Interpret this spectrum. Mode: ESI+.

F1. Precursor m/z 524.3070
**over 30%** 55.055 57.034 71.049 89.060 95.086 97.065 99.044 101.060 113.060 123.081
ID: Tentative composition C25H42N5O7+. This spectrum alone may not be enough to confirm it. Estimated probability 0.53. Observed at 8.8 min.
Assigned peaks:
113.060 C6H9O2+
101.060 C5H9O2+
99.044 C5H7O2+
97.065 C6H9O+
95.086 C7H11+
71.049 C4H7O+
57.034 C3H5O+
55.055 C4H7+
Candidates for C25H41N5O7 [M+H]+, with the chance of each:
CCC(C)C(NC(=O)C1CCCN1)C(=O)N1CCCC1C(=O)N1CCCC1C(=O)NC(C(=O)O)C(C)O (in silico) 0.07
CC(C)CC(NC(=O)C1CCCN1)C(=O)N1CCCC1C(=O)N1CCCC1C(=O)NC(C(=O)O)C(C)O (in silico) 0.04
not listed 0.89

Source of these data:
Source given for the study: environmental samples
Instrument: Q Exactive
Material: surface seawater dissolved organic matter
Method: positive mode, MS2 DDA, Q Exactive
Extract: solid phase extraction (PPL)
Setting: pier surface seawater
Dataset: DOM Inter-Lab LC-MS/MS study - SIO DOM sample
